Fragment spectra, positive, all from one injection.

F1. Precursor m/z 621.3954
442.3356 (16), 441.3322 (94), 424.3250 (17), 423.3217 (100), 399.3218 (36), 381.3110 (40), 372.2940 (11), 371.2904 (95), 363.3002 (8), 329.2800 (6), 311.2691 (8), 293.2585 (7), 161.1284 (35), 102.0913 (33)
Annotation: Neutral losses: C6H12O6 to 441.3322. Observed at 260 s.

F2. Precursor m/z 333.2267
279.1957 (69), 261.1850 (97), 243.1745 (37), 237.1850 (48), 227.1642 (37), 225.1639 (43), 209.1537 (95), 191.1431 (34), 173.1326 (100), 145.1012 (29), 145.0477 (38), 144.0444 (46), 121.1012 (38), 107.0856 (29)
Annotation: Neutral losses: 3 H2O to 279.1957. Low-mass fragments fit 173.1326 C13H17+, 145.1012 C11H13+, 121.1012 C9H13+, 107.0856 C8H11+. Tentative formulas, best first: C17H33O6+ (score 0.17, explains 73%). Observed at 255 s.

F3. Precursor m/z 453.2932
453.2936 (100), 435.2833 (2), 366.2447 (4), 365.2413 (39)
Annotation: Ion formula probably C22H42N2NaO6+. Confidence 0.82. Observed at 250 s.
Assigned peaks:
  453.2936 C22H42N2NaO6+ precursor
  435.2833 C22H40N2NaO5+ (H2O lost)
  365.2413 C18H34N2NaO4+ (C4H8O2 lost)

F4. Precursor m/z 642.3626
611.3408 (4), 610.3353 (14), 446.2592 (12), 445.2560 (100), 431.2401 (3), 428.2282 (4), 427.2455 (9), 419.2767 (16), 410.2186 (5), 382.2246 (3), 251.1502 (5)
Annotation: C32H48N7O7+; most likely C32H47N7O7 as [M+H]+. No structure assigned. Confidence 0.79. Observed at 269 s.
Assigned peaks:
  610.3353 C31H44N7O6+ (CH4O lost)

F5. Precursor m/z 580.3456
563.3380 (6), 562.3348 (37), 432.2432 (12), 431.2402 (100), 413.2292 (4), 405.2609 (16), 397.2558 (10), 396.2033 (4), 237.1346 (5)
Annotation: Neutral losses: H2O to 562.3348. Observed at 250 s.

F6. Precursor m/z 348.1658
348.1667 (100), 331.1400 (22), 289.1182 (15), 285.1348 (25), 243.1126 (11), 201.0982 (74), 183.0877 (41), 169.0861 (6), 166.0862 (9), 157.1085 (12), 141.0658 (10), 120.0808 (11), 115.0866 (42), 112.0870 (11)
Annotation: C16H22N5O4+; most likely C16H21N5O4 as [M+H]+. No structure assigned. Confidence 0.85. Observed at 254 s.
Assigned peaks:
  348.1667 C16H22N5O4+ precursor
  331.1400 C16H19N4O4+ (NH3 lost)
  289.1182 C15H17N2O4+ (CH5N3 lost)
  285.1348 C15H17N4O2+ (CH5NO2 lost)
  243.1126 C14H15N2O2+
  201.0982 C7H13N4O3+
  183.0877 C7H11N4O2+
  169.0861 C9H13O3+
  166.0862 C9H12NO2+
  157.1085 C6H13N4O+
  141.0658 C6H9N2O2+
  120.0808 C8H10N+
  115.0866 C5H11N2O+
  112.0870 C5H10N3+

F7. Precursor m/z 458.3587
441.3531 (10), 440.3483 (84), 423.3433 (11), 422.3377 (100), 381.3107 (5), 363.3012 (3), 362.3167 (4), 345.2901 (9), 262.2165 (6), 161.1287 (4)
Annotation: Ion formula probably C24H48N3O5+. Confidence 0.81. Observed at 250 s.
Assigned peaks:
  440.3483 C24H46N3O4+ (H2O lost)
  422.3377 C24H44N3O3+ (2 H2O lost)
  381.3107 C22H41N2O3+ (C2H7NO2 lost)
  345.2901 C22H37N2O+

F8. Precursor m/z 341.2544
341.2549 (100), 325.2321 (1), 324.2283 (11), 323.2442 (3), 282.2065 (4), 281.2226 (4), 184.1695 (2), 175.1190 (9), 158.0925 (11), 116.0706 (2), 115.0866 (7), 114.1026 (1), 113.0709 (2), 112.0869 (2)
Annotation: A weak lead: FA 11:1 amide of arginine, C17H32N4O3, [M+H]+. Confidence 0.69. Observed at 265 s.
Assigned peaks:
  341.2549 C17H33N4O3+ precursor
  324.2283 C17H30N3O3+ (NH3 lost)
  323.2442 C17H31N4O2+ (H2O lost)
  282.2065 C16H28NO3+ (CH5N3 lost)
  281.2226 C16H29N2O2+ (CH4N2O lost)
  184.1695 C11H22NO+
  175.1190 C6H15N4O2+
  158.0925 C6H12N3O2+
  116.0706 C5H10NO2+
  115.0866 C5H11N2O+
  114.1026 C5H12N3+
  113.0709 C5H9N2O+
  112.0869 C5H10N3+

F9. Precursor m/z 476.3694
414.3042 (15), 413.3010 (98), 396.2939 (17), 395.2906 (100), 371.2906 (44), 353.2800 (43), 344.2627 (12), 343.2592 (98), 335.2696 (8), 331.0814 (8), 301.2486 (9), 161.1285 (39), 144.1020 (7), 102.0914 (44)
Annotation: Ion formula probably C24H50N3O6+. Another ion of the same compound would help confirm this. Confidence 0.78. Observed at 251 s.
Assigned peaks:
  413.3010 C22H41N2O5+ (C2H9NO lost)
  395.2906 C22H39N2O4+ (C2H11NO2 lost)
  371.2906 C20H39N2O4+
  343.2592 C18H35N2O4+
  301.2486 C16H33N2O3+
  161.1285 C7H17N2O2+
  144.1020 C7H14NO2+
  102.0914 C5H12NO+

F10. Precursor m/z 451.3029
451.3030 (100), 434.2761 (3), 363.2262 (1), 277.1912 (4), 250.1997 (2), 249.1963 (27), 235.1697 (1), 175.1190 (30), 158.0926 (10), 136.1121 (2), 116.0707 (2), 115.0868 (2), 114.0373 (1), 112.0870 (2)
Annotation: Tentative formulas, best first: C22H39N6O4+ (score 0.60, explains 94%). The first would be C22H38N6O4 as [M+H]+. If C22H39N6O4+: fragment formulas: 434.2761 C22H36N5O4+, 277.1912 C16H25N2O2+, 249.1963 C15H25N2O+, 235.1697 C15H23O2+, 175.1190 C6H15N4O2+, 158.0926 C6H12N3O2+, 136.1121 C9H14N+, 116.0707 C5H10NO2+, 115.0868 C5H11N2O+, 112.0870 C5H10N3+. Observed at 268 s.

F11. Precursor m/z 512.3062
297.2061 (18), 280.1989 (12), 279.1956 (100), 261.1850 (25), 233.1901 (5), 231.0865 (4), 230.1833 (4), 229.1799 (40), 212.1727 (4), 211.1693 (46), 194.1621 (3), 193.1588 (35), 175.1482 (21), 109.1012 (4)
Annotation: Ion formula probably C23H46NO11+. Class: Prenol lipids. Confidence 0.81. Observed at 264 s.
Assigned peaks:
  279.1956 C17H27O3+
  261.1850 C17H25O2+
  233.1901 C16H25O+
  229.1799 C13H25O3+
  211.1693 C13H23O2+
  193.1588 C13H21O+
  175.1482 C13H19+
  109.1012 C8H13+

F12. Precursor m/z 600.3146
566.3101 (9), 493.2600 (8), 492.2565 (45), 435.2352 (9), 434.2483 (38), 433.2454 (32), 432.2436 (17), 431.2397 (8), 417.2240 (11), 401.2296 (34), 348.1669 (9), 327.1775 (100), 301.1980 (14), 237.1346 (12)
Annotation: Tentative formulas, best first: C31H47NNaO9+ (score 0.20, explains 97%). Observed at 255 s.

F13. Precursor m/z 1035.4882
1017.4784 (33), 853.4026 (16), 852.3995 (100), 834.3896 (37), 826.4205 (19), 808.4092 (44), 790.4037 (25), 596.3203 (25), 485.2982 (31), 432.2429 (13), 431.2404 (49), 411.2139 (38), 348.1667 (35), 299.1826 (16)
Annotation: Neutral losses: H2O to 1017.4784. Observed at 249 s.

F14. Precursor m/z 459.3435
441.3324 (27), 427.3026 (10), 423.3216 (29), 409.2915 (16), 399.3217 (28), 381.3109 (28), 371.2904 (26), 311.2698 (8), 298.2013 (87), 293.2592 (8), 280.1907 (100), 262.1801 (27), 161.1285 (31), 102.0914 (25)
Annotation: Neutral losses: H2O to 441.3324, 2 H2O to 423.3216, C2H4O2 to 399.3217. Tentative formulas, best first: C24H47N2O6+ (score 0.78, explains 72%). The first would be C24H46N2O6 as [M+H]+. If C24H47N2O6+: main product ions: 441.3324 C24H45N2O5+, 423.3216 C24H43N2O4+, 399.3217 C22H43N2O4+, 381.3109 C22H41N2O3+, 371.2904 C20H39N2O4+, 311.2698 C18H35N2O2+, 298.2013 C16H28NO4+, 293.2592 C18H33N2O+, 161.1285 C7H17N2O2+, 102.0914 C5H12NO+. Observed at 260 s.

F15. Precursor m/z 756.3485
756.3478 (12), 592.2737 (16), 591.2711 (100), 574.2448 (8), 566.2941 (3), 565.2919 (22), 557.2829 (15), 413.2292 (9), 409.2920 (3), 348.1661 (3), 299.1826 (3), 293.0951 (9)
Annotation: Tentative formulas, best first: C43H54N3O5S2+ (score 0.24, explains 100%). Observed at 251 s.

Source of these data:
Species: Streptomyces sp.
Acquired on: Q Exactive
Medium: ISP-2 agar
Method: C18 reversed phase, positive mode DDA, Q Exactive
Material: culture extract
Time: 14 days
Extract: methanol
Dataset: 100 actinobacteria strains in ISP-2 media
